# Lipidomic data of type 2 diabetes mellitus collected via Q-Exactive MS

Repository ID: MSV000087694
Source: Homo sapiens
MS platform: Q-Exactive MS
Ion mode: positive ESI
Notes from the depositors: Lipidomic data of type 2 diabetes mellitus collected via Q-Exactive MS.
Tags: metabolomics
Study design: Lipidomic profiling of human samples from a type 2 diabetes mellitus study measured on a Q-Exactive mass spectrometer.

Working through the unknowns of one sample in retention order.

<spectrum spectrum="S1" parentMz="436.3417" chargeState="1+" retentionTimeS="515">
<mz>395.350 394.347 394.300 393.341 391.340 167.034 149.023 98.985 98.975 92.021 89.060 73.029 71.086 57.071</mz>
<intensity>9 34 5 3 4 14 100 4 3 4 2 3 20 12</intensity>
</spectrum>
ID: Ion C26H46NO4+, likely [M+NH4]+ of C26H42O4; structure open. Likely class: Benzene and substituted derivatives.
Chance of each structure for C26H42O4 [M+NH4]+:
  0.11 Dinonyl phthalate, CCCCCCCCCOC(=O)c1ccccc1C(=O)OCCCCCCCCC
  0.05 Octyl decyl phthalate, CCCCCCCCCCOC(=O)c1ccccc1C(=O)OCCCCCCCC
  0.04 1-O-heptyl 2-O-undecyl benzene-1,2-dicarboxylate, CCCCCCCCCCCOC(=O)c1ccccc1C(=O)OCCCCCCC
  0.03 bis(2-ethylheptyl) benzene-1,2-dicarboxylate, CCCCCC(CC)COC(=O)c1ccccc1C(=O)OCC(CC)CCCCC
  0.77 other
Assigned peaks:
  57.071: C4H9+
  71.086: C5H11+
  149.023: C8H5O3+
  167.034: C8H7O4+

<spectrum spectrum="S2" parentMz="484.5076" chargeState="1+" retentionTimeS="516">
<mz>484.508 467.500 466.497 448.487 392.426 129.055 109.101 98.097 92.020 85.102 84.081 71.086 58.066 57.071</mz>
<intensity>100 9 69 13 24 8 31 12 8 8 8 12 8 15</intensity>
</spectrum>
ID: Ion C31H66NO2+, likely [M+H]+ of C31H65NO2; structure open.

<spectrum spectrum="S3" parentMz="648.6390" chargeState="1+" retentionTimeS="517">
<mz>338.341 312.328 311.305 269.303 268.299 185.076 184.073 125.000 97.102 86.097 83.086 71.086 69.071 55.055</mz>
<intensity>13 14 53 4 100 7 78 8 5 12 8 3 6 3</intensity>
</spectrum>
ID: Low-mass fragments fit 86.097 C5H12N+, 83.086 C6H11+, 69.071 C5H9+. No confident formula. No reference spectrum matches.

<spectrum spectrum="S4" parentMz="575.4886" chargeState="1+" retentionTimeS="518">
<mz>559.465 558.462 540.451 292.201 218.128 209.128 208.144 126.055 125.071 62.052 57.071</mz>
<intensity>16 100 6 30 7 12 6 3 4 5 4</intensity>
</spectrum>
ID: Ion C34H63N4O3+, likely [M+NH4]+ of C34H59N3O3; structure open.

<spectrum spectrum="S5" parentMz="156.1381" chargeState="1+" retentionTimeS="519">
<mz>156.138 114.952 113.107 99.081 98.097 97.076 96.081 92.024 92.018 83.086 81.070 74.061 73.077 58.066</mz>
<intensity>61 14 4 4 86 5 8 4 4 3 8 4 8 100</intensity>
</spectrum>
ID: [M+H]+ of C9H17NO; best candidate, uncertain: Triacetonamine, CC1(C)CC(=O)CC(C)(C)N1.
Chance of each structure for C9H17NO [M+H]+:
  0.66 Triacetonamine, CC1(C)CC(=O)CC(C)(C)N1
  0.34 other
Assigned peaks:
  58.066: C3H8N+ loss of C6H10O
  81.070: C6H9+ loss of C3H9NO
  96.081: C6H10N+ loss of C3H8O
  98.097: C6H12N+ loss of C3H6O
  156.138: C9H18NO+ precursor

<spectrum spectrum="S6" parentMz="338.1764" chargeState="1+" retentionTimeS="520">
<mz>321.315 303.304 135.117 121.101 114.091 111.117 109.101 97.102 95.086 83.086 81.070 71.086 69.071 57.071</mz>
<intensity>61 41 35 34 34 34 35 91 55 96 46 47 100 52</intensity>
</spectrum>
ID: Low-mass fragments fit 121.101 C9H13+, 114.091 C6H12NO+, 111.117 C8H15+, 109.101 C8H13+, 97.102 C7H13+, 95.086 C7H11+, 83.086 C6H11+, 81.070 C6H9+, 71.086 C5H11+, 69.071 C5H9+. No confident formula. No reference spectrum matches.

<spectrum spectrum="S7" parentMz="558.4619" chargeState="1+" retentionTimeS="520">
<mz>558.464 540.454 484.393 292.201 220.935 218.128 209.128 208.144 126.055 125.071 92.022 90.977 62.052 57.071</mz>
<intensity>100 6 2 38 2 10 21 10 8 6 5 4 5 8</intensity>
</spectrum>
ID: Ion formula probably C34H60N3O3+.
Assigned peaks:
  57.071: C4H9+
  125.071: C6H9N2O+
  126.055: C6H8NO2+
  208.144: C11H18N3O+
  209.128: C11H17N2O2+
  540.454: C34H58N3O2+ loss of H2O
  558.464: C34H60N3O3+ precursor

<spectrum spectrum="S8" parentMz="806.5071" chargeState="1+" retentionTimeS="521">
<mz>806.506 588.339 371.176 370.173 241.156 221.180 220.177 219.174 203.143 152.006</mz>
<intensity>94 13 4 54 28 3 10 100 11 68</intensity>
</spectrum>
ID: [M+Na]+ of C48H69N3O6; best candidate, uncertain: Irganox 3114, CC(C)(C)c1cc(Cn2c(=O)n(Cc3cc(C(C)(C)C)c(O)c(C(C)(C)C)c3)c(=O)n(Cc3cc(C(C)(C)C)c(O)c(C(C)(C)C)c3)c2=O)cc(C(C)(C)C)c1O. Likely class: Benzene and substituted derivatives.
Chance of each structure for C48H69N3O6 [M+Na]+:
  0.69 Irganox 3114, CC(C)(C)c1cc(Cn2c(=O)n(Cc3cc(C(C)(C)C)c(O)c(C(C)(C)C)c3)c(=O)n(Cc3cc(C(C)(C)C)c(O)c(C(C)(C)C)c3)c2=O)cc(C(C)(C)C)c1O
  0.31 other
Assigned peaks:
  152.006: C3H3N3NaO3+
  203.143: C14H19O+
  219.174: C13H21N3+•
  241.156: C12H21N2O3+
  370.173: C29H22+•
  806.506: C48H69N3NaO6+ precursor

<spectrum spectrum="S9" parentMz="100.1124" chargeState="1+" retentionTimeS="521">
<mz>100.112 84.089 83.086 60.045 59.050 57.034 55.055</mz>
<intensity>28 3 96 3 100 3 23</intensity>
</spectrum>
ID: Composition C6H14N+; not identified further.
Assigned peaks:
  55.055: C4H7+ loss of C2H7N
  83.086: C6H11+ loss of NH3
  100.112: C6H14N+ precursor

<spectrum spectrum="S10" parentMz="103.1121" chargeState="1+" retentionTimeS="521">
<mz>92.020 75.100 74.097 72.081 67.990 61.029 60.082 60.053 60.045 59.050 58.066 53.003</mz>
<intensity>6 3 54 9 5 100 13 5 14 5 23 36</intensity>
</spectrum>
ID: Low-mass fragments fit 74.097 C4H12N+, 72.081 C4H10N+, 58.066 C3H8N+. No confident formula. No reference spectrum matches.

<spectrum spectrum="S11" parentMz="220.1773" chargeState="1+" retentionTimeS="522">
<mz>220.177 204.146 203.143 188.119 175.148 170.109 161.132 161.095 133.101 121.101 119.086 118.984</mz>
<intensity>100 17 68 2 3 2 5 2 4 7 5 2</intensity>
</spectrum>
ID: No confident formula. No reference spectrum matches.

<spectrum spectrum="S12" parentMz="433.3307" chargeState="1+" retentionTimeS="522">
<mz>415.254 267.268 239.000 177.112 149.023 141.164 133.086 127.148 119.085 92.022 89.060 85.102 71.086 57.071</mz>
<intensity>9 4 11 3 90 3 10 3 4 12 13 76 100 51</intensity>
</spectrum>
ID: Ion C27H45O4+, likely [M+H]+ of C27H44O4; structure open. Likely class: Benzene and substituted derivatives.
Chance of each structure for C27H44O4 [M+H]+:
  0.14 CC(C)CCCCCCCOC(=O)c1ccccc1C(=O)OCCCCCCC(C)C
  0.09 2-O-decyl 1-O-nonyl benzene-1,2-dicarboxylate, CCCCCCCCCCOC(=O)c1ccccc1C(=O)OCCCCCCCCC
  0.77 other
Assigned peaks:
  57.071: C4H9+
  71.086: C5H11+
  85.102: C6H13+
  119.085: C9H11+
  149.023: C8H5O3+

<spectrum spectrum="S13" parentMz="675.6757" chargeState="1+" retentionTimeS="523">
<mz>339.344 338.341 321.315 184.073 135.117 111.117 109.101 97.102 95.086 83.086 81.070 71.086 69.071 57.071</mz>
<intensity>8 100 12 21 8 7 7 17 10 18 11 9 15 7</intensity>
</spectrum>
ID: Ion formula probably C44H87N2O2+.

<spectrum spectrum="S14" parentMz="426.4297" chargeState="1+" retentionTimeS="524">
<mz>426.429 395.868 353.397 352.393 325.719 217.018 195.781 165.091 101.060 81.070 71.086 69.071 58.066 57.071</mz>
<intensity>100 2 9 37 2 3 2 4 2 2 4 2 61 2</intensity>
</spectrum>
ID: Ion formula probably C27H56NO2+.
Assigned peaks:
  58.066: C3H8N+
  71.086: C5H11+
  426.429: C27H56NO2+ precursor

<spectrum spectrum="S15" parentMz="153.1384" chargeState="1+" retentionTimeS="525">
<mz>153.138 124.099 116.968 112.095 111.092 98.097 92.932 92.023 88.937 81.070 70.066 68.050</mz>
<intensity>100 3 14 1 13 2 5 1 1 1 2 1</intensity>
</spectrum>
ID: Composition C9H17N2+; not identified further.

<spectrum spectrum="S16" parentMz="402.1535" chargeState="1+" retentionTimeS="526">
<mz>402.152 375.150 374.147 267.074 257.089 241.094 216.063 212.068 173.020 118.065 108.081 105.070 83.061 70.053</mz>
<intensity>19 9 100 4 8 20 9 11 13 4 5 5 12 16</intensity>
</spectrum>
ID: Low-mass fragments fit 108.081 C7H10N+, 83.061 C4H7N2+. Tentative formulas, best first: C15H22ClN9NaO+, score 0.41. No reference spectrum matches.

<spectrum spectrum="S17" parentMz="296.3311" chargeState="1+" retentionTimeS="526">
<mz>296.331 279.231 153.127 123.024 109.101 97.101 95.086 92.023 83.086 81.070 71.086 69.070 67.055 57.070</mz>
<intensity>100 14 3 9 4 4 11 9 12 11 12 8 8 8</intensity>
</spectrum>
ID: Composition C20H42N+; not identified further.
Assigned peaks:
  57.070: C4H9+
  67.055: C5H7+
  69.070: C5H9+
  71.086: C5H11+
  81.070: C6H9+
  83.086: C6H11+
  95.086: C7H11+
  97.101: C7H13+ loss of C13H29N
  109.101: C8H13+ loss of C12H29N
  296.331: C20H42N+ precursor

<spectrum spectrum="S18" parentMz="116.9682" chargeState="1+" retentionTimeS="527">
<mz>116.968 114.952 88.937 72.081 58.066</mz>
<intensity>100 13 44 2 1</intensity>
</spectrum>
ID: Likely inorganic or metal-containing ion.

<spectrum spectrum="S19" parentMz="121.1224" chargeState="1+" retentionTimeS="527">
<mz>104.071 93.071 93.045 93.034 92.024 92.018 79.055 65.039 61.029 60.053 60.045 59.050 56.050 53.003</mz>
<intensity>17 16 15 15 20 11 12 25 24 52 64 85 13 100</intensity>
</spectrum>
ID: No confident formula. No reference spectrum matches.

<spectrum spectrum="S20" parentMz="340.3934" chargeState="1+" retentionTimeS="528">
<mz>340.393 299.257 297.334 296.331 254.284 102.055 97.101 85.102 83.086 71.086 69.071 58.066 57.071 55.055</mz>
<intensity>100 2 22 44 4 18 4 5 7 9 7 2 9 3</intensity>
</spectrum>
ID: Ion formula probably C23H50N+.

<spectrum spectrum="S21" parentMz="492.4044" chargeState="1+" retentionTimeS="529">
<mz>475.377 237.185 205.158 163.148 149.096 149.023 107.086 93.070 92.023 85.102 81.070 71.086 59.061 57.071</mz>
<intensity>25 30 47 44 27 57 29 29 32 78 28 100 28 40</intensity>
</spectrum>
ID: Ion C30H54NO4+, likely [M+NH4]+ of C30H50O4; structure open.
Chance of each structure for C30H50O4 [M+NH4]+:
  0.10 Diundecyl phthalate, CCCCCCCCCCCOC(=O)c1ccccc1C(=O)OCCCCCCCCCCC
  0.90 other
Assigned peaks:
  57.071: C4H9+
  71.086: C5H11+
  81.070: C6H9+
  85.102: C6H13+
  93.070: C7H9+
  107.086: C8H11+
  149.023: C8H5O3+
  149.096: C10H13O+
  163.148: C12H19+
  237.185: C15H25O2+

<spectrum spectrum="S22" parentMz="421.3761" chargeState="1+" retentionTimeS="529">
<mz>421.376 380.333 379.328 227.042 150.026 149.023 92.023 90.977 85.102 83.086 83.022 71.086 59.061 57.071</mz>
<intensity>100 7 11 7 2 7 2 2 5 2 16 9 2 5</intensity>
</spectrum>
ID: Low-mass fragments fit 85.102 C6H13+, 83.086 C6H11+, 71.086 C5H11+, 57.071 C4H9+. No confident formula. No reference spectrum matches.

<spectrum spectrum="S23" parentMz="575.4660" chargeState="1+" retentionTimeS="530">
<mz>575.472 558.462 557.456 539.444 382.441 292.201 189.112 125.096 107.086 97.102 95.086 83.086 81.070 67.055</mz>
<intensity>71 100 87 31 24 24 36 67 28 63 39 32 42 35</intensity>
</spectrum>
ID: Ion C36H63O5+, likely [M+H]+ of C36H62O5; structure open.
Assigned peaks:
  67.055: C5H7+
  81.070: C6H9+
  83.086: C6H11+
  95.086: C7H11+
  97.102: C7H13+
  107.086: C8H11+
  125.096: C8H13O+
  189.112: C9H17O4+
  557.456: C36H61O4+ loss of H2O
  575.472: C36H63O5+ precursor

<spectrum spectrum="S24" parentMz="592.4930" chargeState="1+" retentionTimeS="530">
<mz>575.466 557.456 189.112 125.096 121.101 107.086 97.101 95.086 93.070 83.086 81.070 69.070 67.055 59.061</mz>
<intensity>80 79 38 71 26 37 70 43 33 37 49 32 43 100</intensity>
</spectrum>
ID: Ion formula probably C36H66NO5+.
Assigned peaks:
  67.055: C5H7+
  69.070: C5H9+
  81.070: C6H9+
  83.086: C6H11+
  93.070: C7H9+
  95.086: C7H11+
  97.101: C7H13+
  107.086: C8H11+
  121.101: C9H13+
  125.096: C8H13O+
  189.112: C9H17O4+
  557.456: C36H61O4+ loss of H2O + NH3

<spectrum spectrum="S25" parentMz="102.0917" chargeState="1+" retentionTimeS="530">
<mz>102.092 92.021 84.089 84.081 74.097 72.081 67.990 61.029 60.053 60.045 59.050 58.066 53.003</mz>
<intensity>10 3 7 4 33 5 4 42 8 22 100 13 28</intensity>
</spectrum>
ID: Ion formula probably C5H12NO+.
Assigned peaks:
  58.066: C3H8N+ loss of C2H4O
  59.050: C3H7O+ loss of C2H5N
  60.045: C2H6NO+ loss of C3H6
  72.081: C4H10N+ loss of CH2O
  74.097: C4H12N+ loss of CO
  84.081: C5H10N+ loss of H2O
  102.092: C5H12NO+ precursor

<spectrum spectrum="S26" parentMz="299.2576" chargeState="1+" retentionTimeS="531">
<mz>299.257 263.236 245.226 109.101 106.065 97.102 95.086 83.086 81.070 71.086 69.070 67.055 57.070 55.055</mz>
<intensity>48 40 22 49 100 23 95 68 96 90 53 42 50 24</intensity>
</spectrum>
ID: Composition C18H35O3+; not identified further.
Chance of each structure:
  0.25 FA 18:1+1O, CCCCCCCCC1OC1CCCCCCCC(=O)O as [M+H]+
  0.05 9,10-Dihydroxystearic acid, CCCCCCCCC(O)C(O)CCCCCCCC(=O)O as [M+H-H2O]+
  0.70 other
Assigned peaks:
  55.055: C4H7+
  57.070: C4H9+
  67.055: C5H7+
  69.070: C5H9+
  71.086: C5H11+
  81.070: C6H9+
  83.086: C6H11+
  95.086: C7H11+
  97.102: C7H13+
  109.101: C8H13+ loss of C10H22O3
  299.257: C18H35O3+ precursor

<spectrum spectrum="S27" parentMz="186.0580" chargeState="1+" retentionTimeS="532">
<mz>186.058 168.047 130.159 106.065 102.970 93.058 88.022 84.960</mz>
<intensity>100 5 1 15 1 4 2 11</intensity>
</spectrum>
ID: Ion formula probably C8H12NO2S+. The call may need more than this one scan.
Assigned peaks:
  88.022: C3H6NS+ loss of C5H6O2
  93.058: C6H7N+•
  106.065: C7H8N+ loss of CH4O2S
  168.047: C8H10NOS+ loss of H2O
  186.058: C8H12NO2S+ precursor

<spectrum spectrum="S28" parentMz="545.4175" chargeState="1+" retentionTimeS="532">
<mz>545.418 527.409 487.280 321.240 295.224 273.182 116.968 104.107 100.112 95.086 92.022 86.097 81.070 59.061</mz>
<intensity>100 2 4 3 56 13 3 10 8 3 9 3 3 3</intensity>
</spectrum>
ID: Low-mass fragments fit 104.107 C5H14NO+, 100.112 C6H14N+. Tentative formulas, best first: C29H57N2O7+, score 0.30. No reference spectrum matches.

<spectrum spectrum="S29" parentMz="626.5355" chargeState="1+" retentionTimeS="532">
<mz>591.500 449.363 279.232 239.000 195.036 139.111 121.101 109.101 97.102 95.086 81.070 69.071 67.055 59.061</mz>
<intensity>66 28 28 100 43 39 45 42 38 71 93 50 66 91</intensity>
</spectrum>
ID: Ion C37H72NO6+, likely [M+NH4]+ of C37H68O6; structure open.
Assigned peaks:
  67.055: C5H7+
  69.071: C5H9+
  81.070: C6H9+
  95.086: C7H11+
  97.102: C7H13+
  109.101: C8H13+
  121.101: C9H13+
  139.111: C9H15O+
  279.232: C18H31O2+
  591.500: C37H67O5+ loss of H2O + NH3
